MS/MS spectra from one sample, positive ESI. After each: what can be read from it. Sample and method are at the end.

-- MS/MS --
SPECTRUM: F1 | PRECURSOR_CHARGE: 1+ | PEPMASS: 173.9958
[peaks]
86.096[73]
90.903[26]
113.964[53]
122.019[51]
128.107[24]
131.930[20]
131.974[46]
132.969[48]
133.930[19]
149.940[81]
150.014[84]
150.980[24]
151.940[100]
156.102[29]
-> No formula scored well. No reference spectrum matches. Retention 380 s.

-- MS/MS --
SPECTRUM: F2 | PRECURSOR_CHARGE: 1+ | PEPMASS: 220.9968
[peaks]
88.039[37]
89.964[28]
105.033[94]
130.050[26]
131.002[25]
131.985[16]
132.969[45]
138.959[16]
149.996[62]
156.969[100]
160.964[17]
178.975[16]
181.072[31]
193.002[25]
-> Neutral losses: CO to 193.002. Low-mass fragments fit 88.039 C3H6NO2+. No formula scored well. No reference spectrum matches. Retention 382 s.

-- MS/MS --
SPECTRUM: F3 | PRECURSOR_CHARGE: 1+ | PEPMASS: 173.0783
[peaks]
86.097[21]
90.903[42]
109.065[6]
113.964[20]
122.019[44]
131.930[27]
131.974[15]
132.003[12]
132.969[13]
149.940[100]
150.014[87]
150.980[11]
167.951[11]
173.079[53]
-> No formula scored well. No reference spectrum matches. Retention 377 s.

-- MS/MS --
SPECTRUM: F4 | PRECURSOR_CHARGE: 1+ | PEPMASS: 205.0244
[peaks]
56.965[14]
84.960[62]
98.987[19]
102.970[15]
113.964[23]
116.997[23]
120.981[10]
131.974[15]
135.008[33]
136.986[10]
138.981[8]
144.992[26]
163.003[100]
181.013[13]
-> Reads as inorganic or metal-containing ion. Confidence 0.80. Retention 389 s.

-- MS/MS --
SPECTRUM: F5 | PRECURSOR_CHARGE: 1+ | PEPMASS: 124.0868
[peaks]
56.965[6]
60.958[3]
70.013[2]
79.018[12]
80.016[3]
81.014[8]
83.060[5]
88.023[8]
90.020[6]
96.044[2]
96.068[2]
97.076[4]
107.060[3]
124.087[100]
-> Ion formula C6H10N3+; adduct and structure open. Retention 379 s.

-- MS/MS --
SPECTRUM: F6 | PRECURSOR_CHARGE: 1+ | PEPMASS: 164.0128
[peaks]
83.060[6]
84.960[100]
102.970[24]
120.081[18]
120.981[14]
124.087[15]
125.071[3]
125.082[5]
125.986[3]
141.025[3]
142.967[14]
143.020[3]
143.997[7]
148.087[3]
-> No formula scored well. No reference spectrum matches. Retention 381 s.

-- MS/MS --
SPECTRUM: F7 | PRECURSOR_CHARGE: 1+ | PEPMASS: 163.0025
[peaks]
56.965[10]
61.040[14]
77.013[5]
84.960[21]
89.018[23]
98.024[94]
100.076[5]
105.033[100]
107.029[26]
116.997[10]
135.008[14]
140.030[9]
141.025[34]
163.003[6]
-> Neutral losses: CO to 135.008. Low-mass fragments fit 98.024 C4H4NO2+. No formula scored well. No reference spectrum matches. Retention 384 s.

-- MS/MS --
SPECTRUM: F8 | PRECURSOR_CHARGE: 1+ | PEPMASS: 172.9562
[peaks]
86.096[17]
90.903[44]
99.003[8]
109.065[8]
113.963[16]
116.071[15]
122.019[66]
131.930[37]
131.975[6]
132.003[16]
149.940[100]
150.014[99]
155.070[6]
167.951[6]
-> Probably not a sample metabolite as such: iron adduct ion, FeC4H6N2Cl+. Confidence 0.91. Retention 391 s.

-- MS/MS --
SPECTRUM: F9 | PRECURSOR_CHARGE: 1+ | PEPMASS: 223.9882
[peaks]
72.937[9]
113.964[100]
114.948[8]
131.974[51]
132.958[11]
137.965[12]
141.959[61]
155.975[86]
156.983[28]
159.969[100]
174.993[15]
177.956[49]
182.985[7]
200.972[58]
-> Reads as inorganic or metal-containing ion. Confidence 0.80. Retention 381 s.

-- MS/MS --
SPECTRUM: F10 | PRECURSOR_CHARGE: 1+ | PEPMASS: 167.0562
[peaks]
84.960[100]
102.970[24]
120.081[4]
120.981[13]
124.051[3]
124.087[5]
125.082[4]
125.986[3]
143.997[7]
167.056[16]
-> Ion C6H7N4O2+, likely [M+H]+ of C6H6N4O2; structure open. Some main peaks are unassigned, so the spectrum may be mixed. Retention 400 s.

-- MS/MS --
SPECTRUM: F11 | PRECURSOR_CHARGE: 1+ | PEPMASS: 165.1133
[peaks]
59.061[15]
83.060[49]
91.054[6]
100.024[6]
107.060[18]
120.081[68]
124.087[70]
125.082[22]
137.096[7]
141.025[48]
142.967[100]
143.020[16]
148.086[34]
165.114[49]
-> Ion formula C8H13N4+; adduct and structure open. Retention 376 s.

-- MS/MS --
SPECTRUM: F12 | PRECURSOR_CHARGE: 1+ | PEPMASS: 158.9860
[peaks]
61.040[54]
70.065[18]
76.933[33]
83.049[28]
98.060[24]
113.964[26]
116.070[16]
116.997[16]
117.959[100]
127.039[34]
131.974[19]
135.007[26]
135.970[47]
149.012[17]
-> Neutral losses: CH3NO to 113.964. No formula scored well. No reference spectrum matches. Retention 384 s.

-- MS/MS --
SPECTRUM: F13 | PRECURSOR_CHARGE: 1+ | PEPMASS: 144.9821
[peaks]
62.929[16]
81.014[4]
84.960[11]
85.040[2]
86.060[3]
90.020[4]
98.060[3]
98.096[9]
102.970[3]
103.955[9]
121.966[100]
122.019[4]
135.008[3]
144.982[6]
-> Reads as inorganic or metal-containing ion. Confidence 0.80. Retention 401 s.

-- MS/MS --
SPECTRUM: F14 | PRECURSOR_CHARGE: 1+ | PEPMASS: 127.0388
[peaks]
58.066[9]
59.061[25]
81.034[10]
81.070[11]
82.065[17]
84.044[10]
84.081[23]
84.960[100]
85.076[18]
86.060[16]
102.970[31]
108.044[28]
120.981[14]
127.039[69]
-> Low-mass fragments fit 81.034 C5H5O+. No formula scored well. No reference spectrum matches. Retention 386 s.

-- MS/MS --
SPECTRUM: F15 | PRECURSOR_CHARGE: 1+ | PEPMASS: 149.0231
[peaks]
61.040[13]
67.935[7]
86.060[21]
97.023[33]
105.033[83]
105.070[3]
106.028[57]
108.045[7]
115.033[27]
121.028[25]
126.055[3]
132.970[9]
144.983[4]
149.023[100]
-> Ion formula C8H5O3+; adduct and structure open. Retention 395 s.

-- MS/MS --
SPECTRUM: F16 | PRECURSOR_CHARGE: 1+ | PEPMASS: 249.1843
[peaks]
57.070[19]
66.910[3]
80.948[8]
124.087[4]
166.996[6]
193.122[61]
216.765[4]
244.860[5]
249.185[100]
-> Tentatively 3',5'-Bis(tert-butyl)-4'-hydroxyacetophenone, CC(=O)c1cc(C(C)(C)C)c(O)c(C(C)(C)C)c1 (C16H24O2, [M+H]+). This scan alone may not settle the call. Confidence 0.52. Retention 374 s.
Candidates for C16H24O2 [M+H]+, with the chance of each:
- 3',5'-Bis(tert-butyl)-4'-hydroxyacetophenone, CC(=O)c1cc(C(C)(C)C)c(O)c(C(C)(C)C)c1, p=52%
- none of these, p=48%
Peaks:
- 57.070 C4H9+ (loss of C12H16O2)
- 193.122 C12H17O2+ (loss of C4H8)
- 249.185 C16H25O2+ (precursor)

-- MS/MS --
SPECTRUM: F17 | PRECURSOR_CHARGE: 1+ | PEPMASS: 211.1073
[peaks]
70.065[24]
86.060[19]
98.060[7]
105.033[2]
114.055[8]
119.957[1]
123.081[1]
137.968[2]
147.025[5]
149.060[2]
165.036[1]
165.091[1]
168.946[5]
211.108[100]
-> Tentatively Cyclic-Pro-hyp, O=C1C2CC(O)CN2C(=O)C2CCCN12 or a related isomer (C10H14N2O3, [M+H]+). Likely class: Carboxylic acids and derivatives. Confidence 0.58. Retention 400 s.
Candidates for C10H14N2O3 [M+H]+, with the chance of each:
- Cyclic-Pro-hyp, O=C1C2CC(O)CN2C(=O)C2CCCN12, p=58%
- none of these, p=42%
Peaks:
- 70.065 C4H8N+ (loss of C6H7NO3)
- 86.060 C4H8NO+ (loss of C6H7NO2)
- 98.060 C5H8NO+ (loss of C5H7NO2)
- 105.033 C7H5O+ (loss of C3H10N2O2)
- 114.055 C5H8NO2+ (loss of C5H7NO)
- 123.081 C8H11O+ (loss of C2H4N2O2)
- 149.060 C9H9O2+ (loss of CH6N2O)
- 211.108 C10H15N2O3+ (precursor)

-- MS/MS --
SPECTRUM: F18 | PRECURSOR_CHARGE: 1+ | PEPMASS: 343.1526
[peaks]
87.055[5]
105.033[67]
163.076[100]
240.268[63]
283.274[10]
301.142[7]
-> Tentatively Di(propylene glycol) dibenzoate, CC(COCC(C)OC(=O)c1ccccc1)OC(=O)c1ccccc1 (C20H22O5, [M+H]+). Confidence 0.57. Retention 397 s.
Candidates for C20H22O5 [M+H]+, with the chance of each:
- Di(propylene glycol) dibenzoate, CC(COCC(C)OC(=O)c1ccccc1)OC(=O)c1ccccc1, p=57%
- 2-(2-benzoyloxypropoxy)propyl benzoate, CC(COC(=O)c1ccccc1)OCC(C)OC(=O)c1ccccc1, p=10%
- 3-(3-benzoyloxypropoxy)propyl benzoate, O=C(OCCCOCCCOC(=O)c1ccccc1)c1ccccc1, p=4%
- none of these, p=29%
Peaks:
- 105.033 C7H5O+
- 163.076 C10H11O2+ (loss of C10H12O3)
- 301.142 C18H21O4+ (loss of C2H2O)

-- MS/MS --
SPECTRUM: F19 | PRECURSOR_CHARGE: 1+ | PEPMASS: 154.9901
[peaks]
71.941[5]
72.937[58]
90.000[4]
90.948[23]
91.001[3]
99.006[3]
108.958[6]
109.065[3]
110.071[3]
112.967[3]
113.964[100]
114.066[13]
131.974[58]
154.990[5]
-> Reads as inorganic or metal-containing ion. Confidence 0.80. Retention 397 s.

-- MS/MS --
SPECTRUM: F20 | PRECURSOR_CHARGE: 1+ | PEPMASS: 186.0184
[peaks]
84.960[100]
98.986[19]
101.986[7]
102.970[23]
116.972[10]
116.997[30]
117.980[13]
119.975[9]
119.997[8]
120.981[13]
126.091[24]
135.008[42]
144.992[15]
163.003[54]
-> Reads as inorganic or metal-containing ion. This scan alone may not settle the call. Confidence 0.78. Retention 382 s.

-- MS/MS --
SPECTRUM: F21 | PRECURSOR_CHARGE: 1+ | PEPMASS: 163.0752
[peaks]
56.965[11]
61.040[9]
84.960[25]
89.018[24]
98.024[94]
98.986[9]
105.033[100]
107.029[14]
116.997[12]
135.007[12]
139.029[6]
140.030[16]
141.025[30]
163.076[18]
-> Ion formula C10H11O2+; adduct and structure open. Some main peaks are unassigned, so the spectrum may be mixed. Retention 386 s.

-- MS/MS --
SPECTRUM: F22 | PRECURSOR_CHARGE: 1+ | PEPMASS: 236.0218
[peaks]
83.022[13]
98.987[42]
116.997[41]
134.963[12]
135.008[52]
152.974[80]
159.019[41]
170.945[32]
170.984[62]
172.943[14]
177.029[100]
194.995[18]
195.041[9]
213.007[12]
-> Probably not a sample metabolite as such: calcium adduct ion, CaC7H8N4O3+. Confidence 0.57. Retention 388 s.

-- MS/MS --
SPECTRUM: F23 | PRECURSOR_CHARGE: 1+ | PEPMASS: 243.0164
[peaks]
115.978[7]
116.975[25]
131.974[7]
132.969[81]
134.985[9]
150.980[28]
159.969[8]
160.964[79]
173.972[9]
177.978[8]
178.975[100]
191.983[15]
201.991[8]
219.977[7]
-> Reads as inorganic or metal-containing ion. Confidence 0.80. Retention 402 s.

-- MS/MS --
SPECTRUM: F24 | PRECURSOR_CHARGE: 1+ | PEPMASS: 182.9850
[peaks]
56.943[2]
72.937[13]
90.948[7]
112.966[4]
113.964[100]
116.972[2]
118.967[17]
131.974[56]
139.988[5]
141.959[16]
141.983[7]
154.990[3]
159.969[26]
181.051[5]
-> Reads as inorganic or metal-containing ion. Confidence 0.80. Retention 396 s.

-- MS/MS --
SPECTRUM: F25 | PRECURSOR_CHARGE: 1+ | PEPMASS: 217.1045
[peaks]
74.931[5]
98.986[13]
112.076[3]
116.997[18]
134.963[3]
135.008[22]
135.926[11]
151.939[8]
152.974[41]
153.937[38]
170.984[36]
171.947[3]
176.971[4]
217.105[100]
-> Reads as inorganic or metal-containing ion. This scan alone may not settle the call. Confidence 0.78. Retention 392 s.

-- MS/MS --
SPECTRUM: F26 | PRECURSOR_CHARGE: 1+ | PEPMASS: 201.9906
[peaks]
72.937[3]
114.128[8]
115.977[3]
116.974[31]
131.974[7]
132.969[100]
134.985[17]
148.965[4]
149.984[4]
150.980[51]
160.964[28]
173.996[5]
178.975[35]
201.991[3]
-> Reads as inorganic or metal-containing ion. Confidence 0.80. Retention 401 s.

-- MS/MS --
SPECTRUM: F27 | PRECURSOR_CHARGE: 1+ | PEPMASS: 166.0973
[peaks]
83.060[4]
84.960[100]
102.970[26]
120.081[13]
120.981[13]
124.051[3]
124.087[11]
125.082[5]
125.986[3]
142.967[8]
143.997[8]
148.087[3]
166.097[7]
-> Ion formula probably C8H12N3O+. This scan alone may not settle the call. Some main peaks are unassigned, so the spectrum may be mixed. Retention 394 s.

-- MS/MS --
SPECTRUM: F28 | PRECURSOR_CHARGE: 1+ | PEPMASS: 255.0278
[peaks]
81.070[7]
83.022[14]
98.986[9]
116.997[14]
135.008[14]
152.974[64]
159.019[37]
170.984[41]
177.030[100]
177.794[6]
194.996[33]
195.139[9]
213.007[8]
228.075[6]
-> Ranked ion formulas (unconfirmed): C9H8ClN4O3+ 0.17. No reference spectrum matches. Retention 395 s.

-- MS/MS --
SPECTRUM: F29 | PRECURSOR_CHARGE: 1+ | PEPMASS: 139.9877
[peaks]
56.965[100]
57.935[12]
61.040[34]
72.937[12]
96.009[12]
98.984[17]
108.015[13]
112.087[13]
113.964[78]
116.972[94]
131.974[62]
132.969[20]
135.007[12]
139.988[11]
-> Reads as inorganic or metal-containing ion. This scan alone may not settle the call. Confidence 0.78. Retention 393 s.

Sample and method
Source: Homo sapiens
Mass spectrometer: Q Exactive
Study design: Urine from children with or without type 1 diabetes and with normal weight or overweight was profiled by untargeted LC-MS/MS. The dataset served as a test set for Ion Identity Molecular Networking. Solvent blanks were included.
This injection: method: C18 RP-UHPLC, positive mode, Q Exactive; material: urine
Dataset: IIN - Seed Urine Data
